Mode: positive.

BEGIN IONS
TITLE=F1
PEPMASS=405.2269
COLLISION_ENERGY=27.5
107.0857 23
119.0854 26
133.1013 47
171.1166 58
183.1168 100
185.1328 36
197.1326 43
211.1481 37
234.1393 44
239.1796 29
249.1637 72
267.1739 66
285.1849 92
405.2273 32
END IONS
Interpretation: C23H33O6+; most likely C23H32O6 as [M+H]+. No structure assigned. Estimated probability 0.84.
Peaks:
  107.0857 C8H11+
  119.0854 C9H11+
  133.1013 C10H13+
  171.1166 C13H15+
  183.1168 C14H15+
  185.1328 C14H17+
  197.1326 C15H17+
  211.1481 C16H19+
  239.1796 C18H23+
  267.1739 C19H23O+
  285.1849 C19H25O2+
  405.2273 C23H33O6+ precursor
Structure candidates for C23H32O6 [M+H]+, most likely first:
  6% CC(=O)OC1CCC2(C)C(=CC(=O)C3C2CCC2(C)C(O)C(OC(C)=O)CC32)C1
  4% CC(=O)OC1CC2CC(=O)CCC2(C)C2CC(OC(C)=O)C3(C)C(=O)CCC3C12
  4% CC(=O)OC1CCC2(C)C(C1)C(=O)C(OC(C)=O)C1C3CCC(=O)C3(C)CCC12
  86% other

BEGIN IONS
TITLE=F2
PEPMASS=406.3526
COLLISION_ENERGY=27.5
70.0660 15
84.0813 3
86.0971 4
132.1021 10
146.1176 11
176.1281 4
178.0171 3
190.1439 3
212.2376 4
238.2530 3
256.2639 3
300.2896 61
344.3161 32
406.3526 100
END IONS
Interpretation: [M+H]+ of C22H47NO5; a weak lead is CCCCCCCCCCCCN(CCOCCO)CCOCCOCCO or something close to it. Estimated probability 0.64.
Peaks:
  70.0660 C4H8N+
  84.0813 C5H10N+
  86.0971 C5H12N+
  132.1021 C6H14NO2+
  146.1176 C7H16NO2+
  176.1281 C8H18NO3+
  190.1439 C9H20NO3+
  212.2376 C14H30N+
  256.2639 C16H34NO+
  300.2896 C18H38NO2+
  344.3161 C20H42NO3+ (loss of C2H6O2)
  406.3526 C22H48NO5+ precursor
Structure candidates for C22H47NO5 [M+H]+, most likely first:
  64% CCCCCCCCCCCCN(CCOCCO)CCOCCOCCO
  36% other

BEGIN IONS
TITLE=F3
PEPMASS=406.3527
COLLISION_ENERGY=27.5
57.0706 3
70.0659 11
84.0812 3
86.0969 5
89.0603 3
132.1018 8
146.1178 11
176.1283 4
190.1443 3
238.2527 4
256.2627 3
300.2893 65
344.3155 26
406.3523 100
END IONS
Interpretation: [M+H]+ of C22H47NO5; a weak lead is CCCCCCCCCCCCN(CCOCCO)CCOCCOCCO or something close to it. Likely class: Organonitrogen compounds. Estimated probability 0.70.
Peaks:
  57.0706 C4H9+
  70.0659 C4H8N+
  84.0812 C5H10N+
  86.0969 C5H12N+
  132.1018 C6H14NO2+
  146.1178 C7H16NO2+
  176.1283 C8H18NO3+
  190.1443 C9H20NO3+
  300.2893 C18H38NO2+
  344.3155 C20H42NO3+ (loss of C2H6O2)
  406.3523 C22H48NO5+ precursor
Structure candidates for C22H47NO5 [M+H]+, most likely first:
  70% CCCCCCCCCCCCN(CCOCCO)CCOCCOCCO
  3% CCCCCCCCCCCCN(CCO)CCOCCOCCOCCO
  27% other

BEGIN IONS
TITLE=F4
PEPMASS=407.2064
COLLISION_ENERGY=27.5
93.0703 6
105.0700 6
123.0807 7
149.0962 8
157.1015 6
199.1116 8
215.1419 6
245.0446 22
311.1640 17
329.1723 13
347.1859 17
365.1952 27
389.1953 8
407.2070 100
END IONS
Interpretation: C22H31O7+; most likely C22H30O7 as [M+H]+. No structure assigned. Estimated probability 0.88.
Peaks:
  93.0703 C7H9+
  105.0700 C8H9+
  123.0807 C8H11O+
  149.0962 C10H13O+
  157.1015 C12H13+
  199.1116 C14H15O+
  311.1640 C20H23O3+ (loss of C2H8O4)
  347.1859 C20H27O5+ (loss of C2H4O2)
  365.1952 C20H29O6+ (loss of C2H2O)
  389.1953 C22H29O6+ (loss of H2O)
  407.2070 C22H31O7+ precursor

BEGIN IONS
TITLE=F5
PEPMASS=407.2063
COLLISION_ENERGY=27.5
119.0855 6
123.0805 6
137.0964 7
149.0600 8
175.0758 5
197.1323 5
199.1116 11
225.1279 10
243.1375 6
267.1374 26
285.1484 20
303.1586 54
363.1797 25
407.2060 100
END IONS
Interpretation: Best ion formula, uncertain: C22H31O7+. Estimated probability 0.87.
Peaks:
  119.0855 C9H11+
  123.0805 C8H11O+
  137.0964 C9H13O+
  149.0600 C9H9O2+
  175.0758 C11H11O2+
  197.1323 C15H17+
  199.1116 C14H15O+
  225.1279 C16H17O+
  243.1375 C16H19O2+
  285.1484 C18H21O3+
  303.1586 C18H23O4+
  363.1797 C20H27O6+ (loss of C2H4O)
  407.2060 C22H31O7+ precursor
Structure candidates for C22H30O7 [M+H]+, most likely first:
  5% COCOC1CCC23OC(=O)C1(C)C2C(C(=O)OC)C12CC(C=O)C(CCC13)C2
  4% O=C(O)COc1cccc2c1CC1CC(O)C(CCCOC(=O)CCCO)C1C2
  3% COCCC(=O)OCCCC1C(O)CC2Cc3c(cccc3OCC(=O)O)CC21
  88% other

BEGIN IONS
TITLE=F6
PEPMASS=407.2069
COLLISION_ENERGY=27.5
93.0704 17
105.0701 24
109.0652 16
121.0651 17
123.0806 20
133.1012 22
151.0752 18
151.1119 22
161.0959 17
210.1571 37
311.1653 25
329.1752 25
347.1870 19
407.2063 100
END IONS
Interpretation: C22H31O7+; most likely C22H30O7 as [M+H]+. No structure assigned. Estimated probability 0.81.
Peaks:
  93.0704 C7H9+
  105.0701 C8H9+
  109.0652 C7H9O+
  121.0651 C8H9O+
  123.0806 C8H11O+
  133.1012 C10H13+
  151.0752 C9H11O2+
  151.1119 C10H15O+
  161.0959 C11H13O+
  311.1653 C20H23O3+ (loss of C2H8O4)
  329.1752 C20H25O4+ (loss of C2H6O3)
  407.2063 C22H31O7+ precursor

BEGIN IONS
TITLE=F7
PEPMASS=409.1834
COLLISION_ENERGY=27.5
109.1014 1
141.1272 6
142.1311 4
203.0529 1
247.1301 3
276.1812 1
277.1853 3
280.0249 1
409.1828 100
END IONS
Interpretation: Best ion formula, uncertain: C19H30NaO8+. Estimated probability 0.73.
Peaks:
  109.1014 C8H13+
  141.1272 C9H17O+
  203.0529 C6H12NaO6+
  247.1301 C13H20NaO3+
  409.1828 C19H30NaO8+ precursor
Structure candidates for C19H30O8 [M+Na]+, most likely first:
  20% CC(=O)C=C(O)C1=C(C)CC(OC2OC(CO)C(O)C(O)C2O)CC1(C)C
  5% CC1=C(O)C(=O)CC(C)(C)C1C=CC(C)OC1OC(CO)C(O)C(O)C1O
  75% other

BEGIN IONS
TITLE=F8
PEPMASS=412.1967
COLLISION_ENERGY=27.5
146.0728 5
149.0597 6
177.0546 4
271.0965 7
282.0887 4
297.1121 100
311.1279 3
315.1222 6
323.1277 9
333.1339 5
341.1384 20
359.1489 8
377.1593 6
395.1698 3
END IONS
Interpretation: C20H30NO8+; most likely C20H26O8 as [M+NH4]+. No structure assigned. Estimated probability 0.83.
Peaks:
  149.0597 C9H9O2+
  177.0546 C10H9O3+
  297.1121 C18H17O4+
  315.1222 C18H19O5+ (loss of C2H11NO3)
  323.1277 C20H19O4+ (loss of H11NO4)
  333.1339 C18H21O6+ (loss of C2H9NO2)
  341.1384 C20H21O5+ (loss of H9NO3)
  359.1489 C20H23O6+ (loss of 2 H2O + NH3)
  377.1593 C20H25O7+ (loss of H2O + NH3)
Structure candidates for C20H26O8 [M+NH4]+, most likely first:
  20% Abyssomicin Q, CC1CC(C)(O)C(=O)C2C(O)C3C(O)C4(C)OC25C(=C1O)C(=O)OC35CC4C
  80% other

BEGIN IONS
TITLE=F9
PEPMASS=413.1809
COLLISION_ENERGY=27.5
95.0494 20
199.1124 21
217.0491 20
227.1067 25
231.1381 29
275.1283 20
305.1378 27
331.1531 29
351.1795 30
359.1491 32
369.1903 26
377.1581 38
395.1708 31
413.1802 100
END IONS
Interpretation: C20H29O9+; most likely C20H28O9 as [M+H]+. No structure assigned. Estimated probability 0.91.
Peaks:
  95.0494 C6H7O+
  199.1124 C14H15O+
  217.0491 C12H9O4+
  227.1067 C15H15O2+
  231.1381 C15H19O2+
  275.1283 C16H19O4+
  305.1378 C17H21O5+
  351.1795 C19H27O6+ (loss of CH2O3)
  359.1491 C20H23O6+ (loss of 3 H2O)
  369.1903 C19H29O7+ (loss of CO2)
  395.1708 C20H27O8+ (loss of H2O)
  413.1802 C20H29O9+ precursor
Structure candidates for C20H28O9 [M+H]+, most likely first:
  7% CC1=CC(=O)C(O)C2(C)C1CC1OC(=O)C(O)C3(O)C(C)(O)C(O)C(O)C2C13C
  3% CC1COC2CC34C5OC(=O)C3(OC3OC(O)C(O)C34C(C(C)(C)C)C5O)C12O
  90% other

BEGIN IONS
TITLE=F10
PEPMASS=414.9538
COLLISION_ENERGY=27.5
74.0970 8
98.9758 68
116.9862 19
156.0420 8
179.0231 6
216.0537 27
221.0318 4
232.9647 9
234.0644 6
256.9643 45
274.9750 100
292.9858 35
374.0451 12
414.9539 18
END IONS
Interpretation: Reads as inorganic or metal-containing ion. Estimated probability 0.80.

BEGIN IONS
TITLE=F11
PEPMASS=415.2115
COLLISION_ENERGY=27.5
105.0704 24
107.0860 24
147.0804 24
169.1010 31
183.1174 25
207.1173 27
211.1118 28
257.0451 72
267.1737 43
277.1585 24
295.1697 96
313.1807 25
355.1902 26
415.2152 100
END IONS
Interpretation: Neutral losses: C2H4O2 to 355.1902. By mass alone: 169.1010 C13H13+, 107.0860 C8H11+, 105.0704 C8H9+.

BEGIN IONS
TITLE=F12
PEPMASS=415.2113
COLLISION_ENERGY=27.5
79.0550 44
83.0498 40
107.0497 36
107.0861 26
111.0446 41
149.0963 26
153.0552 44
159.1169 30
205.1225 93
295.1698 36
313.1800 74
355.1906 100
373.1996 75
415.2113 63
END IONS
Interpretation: Neutral losses: C2H4O2 to 355.1906. By mass alone: 159.1169 C12H15+, 153.0552 C8H9O3+, 149.0963 C10H13O+, 111.0446 C6H7O2+, 107.0497 C7H7O+.

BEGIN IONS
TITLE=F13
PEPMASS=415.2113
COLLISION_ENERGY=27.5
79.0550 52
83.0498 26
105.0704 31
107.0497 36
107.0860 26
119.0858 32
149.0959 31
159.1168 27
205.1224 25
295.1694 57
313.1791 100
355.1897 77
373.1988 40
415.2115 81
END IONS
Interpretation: Best ion formula, uncertain: C24H31O6+. Estimated probability 0.87.
Peaks:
  79.0550 C6H7+
  83.0498 C5H7O+
  105.0704 C8H9+
  107.0497 C7H7O+
  107.0860 C8H11+
  119.0858 C9H11+
  149.0959 C10H13O+
  159.1168 C12H15+
  205.1224 C13H17O2+
  295.1694 C20H23O2+
  313.1791 C20H25O3+
  355.1897 C22H27O4+ (loss of C2H4O2)
  415.2115 C24H31O6+ precursor

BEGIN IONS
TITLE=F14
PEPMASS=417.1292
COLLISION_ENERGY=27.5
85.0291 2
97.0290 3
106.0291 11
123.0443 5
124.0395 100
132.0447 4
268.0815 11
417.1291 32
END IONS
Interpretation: Ranked ion formulas (unconfirmed): C20H21N2O8+ (score 0.90, explains 87%). If right, neutral C20H20N2O8, [M+H]+. Assuming C20H21N2O8+: peaks explained: 268.0815 C12H14NO6+, 132.0447 C8H6NO+, 124.0395 C6H6NO2+, 123.0443 C7H7O2+, 106.0291 C6H4NO+.

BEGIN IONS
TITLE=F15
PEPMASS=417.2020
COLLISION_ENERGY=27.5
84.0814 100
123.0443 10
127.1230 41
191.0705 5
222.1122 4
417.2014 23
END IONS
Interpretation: Best ion formula, uncertain: C22H29N2O6+. Estimated probability 0.62.
Peaks:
  84.0814 C5H10N+
  123.0443 C7H7O2+
  127.1230 C7H15N2+
  191.0705 C11H11O3+
  222.1122 C12H16NO3+
  417.2014 C22H29N2O6+ precursor

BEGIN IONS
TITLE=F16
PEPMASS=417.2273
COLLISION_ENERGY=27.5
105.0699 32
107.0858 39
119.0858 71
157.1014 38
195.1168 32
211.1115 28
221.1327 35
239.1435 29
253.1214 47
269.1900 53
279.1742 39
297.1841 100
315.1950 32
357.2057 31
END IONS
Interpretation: Ion formula C24H33O6+; adduct and structure open. Estimated probability 1.00.
Peaks:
  105.0699 C8H9+
  107.0858 C8H11+
  119.0858 C9H11+
  157.1014 C12H13+
  195.1168 C15H15+
  211.1115 C15H15O+
  221.1327 C17H17+
  239.1435 C17H19O+
  269.1900 C19H25O+
  279.1742 C20H23O+
  315.1950 C20H27O3+
  357.2057 C22H29O4+ (loss of C2H4O2)

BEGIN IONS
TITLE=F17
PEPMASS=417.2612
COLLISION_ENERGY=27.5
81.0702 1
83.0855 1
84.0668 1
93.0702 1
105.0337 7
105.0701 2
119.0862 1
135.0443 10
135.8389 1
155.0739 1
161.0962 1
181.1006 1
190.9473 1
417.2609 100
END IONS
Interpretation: Ranked ion formulas (unconfirmed): C23H38NaO5+ (score 0.31, explains 61%). By mass alone: 105.0701 C8H9+, 93.0702 C7H9+, 83.0855 C6H11+, 81.0702 C6H9+.

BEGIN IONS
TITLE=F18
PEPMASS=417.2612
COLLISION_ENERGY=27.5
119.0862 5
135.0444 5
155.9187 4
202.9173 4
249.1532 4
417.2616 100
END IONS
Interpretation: Best ion formula, uncertain: C23H38NaO5+.

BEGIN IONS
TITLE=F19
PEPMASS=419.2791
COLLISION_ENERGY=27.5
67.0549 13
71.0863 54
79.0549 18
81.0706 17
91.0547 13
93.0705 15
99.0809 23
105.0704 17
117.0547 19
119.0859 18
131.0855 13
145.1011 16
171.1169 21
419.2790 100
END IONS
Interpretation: Best ion formula, uncertain: C25H39O5+.
Peaks:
  67.0549 C5H7+
  71.0863 C5H11+
  79.0549 C6H7+
  81.0706 C6H9+
  91.0547 C7H7+
  93.0705 C7H9+
  99.0809 C6H11O+
  105.0704 C8H9+
  117.0547 C5H9O3+
  119.0859 C9H11+
  131.0855 C10H11+
  145.1011 C11H13+
  171.1169 C13H15+
  419.2790 C25H39O5+ precursor

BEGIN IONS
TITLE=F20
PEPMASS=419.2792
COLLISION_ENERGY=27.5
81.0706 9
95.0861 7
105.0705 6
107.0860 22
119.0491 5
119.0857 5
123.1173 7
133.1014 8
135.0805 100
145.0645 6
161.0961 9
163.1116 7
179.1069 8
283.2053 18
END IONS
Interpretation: C25H39O5+; most likely C25H38O5 as [M+H]+. No structure assigned. Estimated probability 0.83.
Peaks:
  81.0706 C6H9+
  95.0861 C7H11+
  105.0705 C8H9+
  107.0860 C8H11+
  119.0491 C8H7O+
  119.0857 C9H11+
  123.1173 C9H15+
  133.1014 C10H13+
  135.0805 C9H11O+
  145.0645 C10H9O+
  161.0961 C11H13O+
  163.1116 C11H15O+
  179.1069 C11H15O2+
  283.2053 C20H27O+

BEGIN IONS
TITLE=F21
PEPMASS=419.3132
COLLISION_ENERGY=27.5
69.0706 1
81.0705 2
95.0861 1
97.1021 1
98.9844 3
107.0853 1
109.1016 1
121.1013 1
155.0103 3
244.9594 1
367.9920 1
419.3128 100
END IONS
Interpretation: Best ion formula, uncertain: C24H44NaO4+. Estimated probability 0.51.
Peaks:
  69.0706 C5H9+
  81.0705 C6H9+
  95.0861 C7H11+
  97.1021 C7H13+
  107.0853 C8H11+
  109.1016 C8H13+
  121.1013 C9H13+
  419.3128 C24H44NaO4+ precursor

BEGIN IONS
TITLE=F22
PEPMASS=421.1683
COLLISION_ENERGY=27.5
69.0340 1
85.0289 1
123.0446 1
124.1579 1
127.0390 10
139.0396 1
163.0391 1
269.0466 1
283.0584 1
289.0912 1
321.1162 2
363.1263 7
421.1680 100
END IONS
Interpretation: By mass alone: 127.0390 C6H7O3+, 123.0446 C7H7O2+, 85.0289 C4H5O2+, 69.0340 C4H5O+.

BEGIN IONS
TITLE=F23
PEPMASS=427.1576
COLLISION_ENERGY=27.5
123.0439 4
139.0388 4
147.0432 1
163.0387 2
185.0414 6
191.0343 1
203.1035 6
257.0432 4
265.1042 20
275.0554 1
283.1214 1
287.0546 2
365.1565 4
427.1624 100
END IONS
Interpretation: Neutral losses: C6H10O5 to 265.1042. By mass alone: 139.0388 C7H7O3+, 123.0439 C7H7O2+.

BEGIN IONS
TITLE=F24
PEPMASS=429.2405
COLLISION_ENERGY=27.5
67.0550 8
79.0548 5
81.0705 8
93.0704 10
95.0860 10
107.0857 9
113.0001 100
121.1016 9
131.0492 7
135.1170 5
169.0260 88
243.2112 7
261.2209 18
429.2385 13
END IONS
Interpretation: Ranked ion formulas (unconfirmed): C22H38O6P+ (score 0.56, explains 89%). If right, neutral C22H37O6P, [M+H]+. Assuming C22H38O6P+: assigned ions: 261.2209 C18H29O+, 243.2112 C18H27+, 169.0260 C4H10O5P+, 135.1170 C10H15+, 131.0492 C9H7O+, 121.1016 C9H13+, 113.0001 CH6O4P+, 107.0857 C8H11+, 95.0860 C7H11+, 93.0704 C7H9+, 81.0705 C6H9+, 79.0548 C6H7+, 67.0550 C5H7+.

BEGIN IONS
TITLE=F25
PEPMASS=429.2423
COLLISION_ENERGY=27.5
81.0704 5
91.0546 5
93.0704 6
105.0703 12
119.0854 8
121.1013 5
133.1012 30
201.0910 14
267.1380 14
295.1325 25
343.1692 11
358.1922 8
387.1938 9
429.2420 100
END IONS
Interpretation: Best ion formula, uncertain: C29H33O3+. Estimated probability 0.60.
Peaks:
  81.0704 C6H9+
  91.0546 C7H7+
  93.0704 C7H9+
  105.0703 C8H9+
  119.0854 C9H11+
  121.1013 C9H13+
  133.1012 C10H13+
  201.0910 C13H13O2+
  267.1380 C18H19O2+
  295.1325 C19H19O3+
  343.1692 C24H23O2+ (loss of C5H10O)
  358.1922 C25H26O2+•
  429.2420 C29H33O3+ precursor

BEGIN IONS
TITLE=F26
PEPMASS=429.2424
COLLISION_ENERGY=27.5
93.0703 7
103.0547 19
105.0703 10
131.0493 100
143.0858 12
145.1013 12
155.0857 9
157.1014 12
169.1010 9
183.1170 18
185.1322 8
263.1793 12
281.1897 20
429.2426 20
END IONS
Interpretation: Best ion formula, uncertain: C29H33O3+. Estimated probability 0.84.
Peaks:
  93.0703 C7H9+
  103.0547 C8H7+
  105.0703 C8H9+
  131.0493 C9H7O+
  143.0858 C11H11+
  145.1013 C11H13+
  155.0857 C12H11+
  157.1014 C12H13+
  169.1010 C13H13+
  183.1170 C14H15+
  185.1322 C14H17+
  263.1793 C20H23+
  281.1897 C20H25O+
  429.2426 C29H33O3+ precursor

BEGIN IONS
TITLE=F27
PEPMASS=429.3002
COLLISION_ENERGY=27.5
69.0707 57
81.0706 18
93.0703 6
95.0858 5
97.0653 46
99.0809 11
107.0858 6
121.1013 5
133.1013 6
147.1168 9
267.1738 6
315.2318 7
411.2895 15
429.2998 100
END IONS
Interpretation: C27H41O4+; most likely C27H40O4 as [M+H]+. No structure assigned. Estimated probability 0.79.
Peaks:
  69.0707 C5H9+
  81.0706 C6H9+
  93.0703 C7H9+
  95.0858 C7H11+
  97.0653 C6H9O+
  99.0809 C6H11O+
  107.0858 C8H11+
  121.1013 C9H13+
  133.1013 C10H13+
  147.1168 C11H15+
  267.1738 C19H23O+
  315.2318 C21H31O2+
  411.2895 C27H39O3+ (loss of H2O)
  429.2998 C27H41O4+ precursor
Structure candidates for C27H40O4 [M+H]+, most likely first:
  12% CC1CCC2(OC1)OC1CC3C4CC(O)C5=CC(=O)CCC5(C)C4CCC3(C)C1C2C
  88% other

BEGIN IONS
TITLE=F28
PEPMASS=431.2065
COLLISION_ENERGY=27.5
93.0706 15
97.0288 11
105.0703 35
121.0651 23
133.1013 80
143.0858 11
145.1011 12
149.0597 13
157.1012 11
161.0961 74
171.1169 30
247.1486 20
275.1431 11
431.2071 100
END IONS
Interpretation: C24H31O7+; most likely C24H30O7 as [M+H]+. No structure assigned. Estimated probability 0.79.
Peaks:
  93.0706 C7H9+
  97.0288 C5H5O2+
  105.0703 C8H9+
  121.0651 C8H9O+
  133.1013 C10H13+
  143.0858 C11H11+
  145.1011 C11H13+
  149.0597 C9H9O2+
  157.1012 C12H13+
  161.0961 C11H13O+
  171.1169 C13H15+
  247.1486 C19H19+
  431.2071 C24H31O7+ precursor

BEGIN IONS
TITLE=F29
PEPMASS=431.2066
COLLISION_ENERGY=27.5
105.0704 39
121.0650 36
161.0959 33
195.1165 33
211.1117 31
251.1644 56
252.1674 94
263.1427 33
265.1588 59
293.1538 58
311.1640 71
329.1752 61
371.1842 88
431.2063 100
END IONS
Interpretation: Ion formula C24H31O7+; adduct and structure open. Estimated probability 1.00.
Peaks:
  105.0704 C8H9+
  121.0650 C8H9O+
  161.0959 C11H13O+
  195.1165 C15H15+
  211.1117 C15H15O+
  251.1644 C15H23O3+
  263.1427 C19H19O+
  265.1588 C19H21O+
  293.1538 C20H21O2+
  311.1640 C20H23O3+
  329.1752 C20H25O4+
  431.2063 C24H31O7+ precursor

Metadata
Source given for the study: Taxus wallichiana var. chinensis
Mass spectrometer: Q Exactive
Study: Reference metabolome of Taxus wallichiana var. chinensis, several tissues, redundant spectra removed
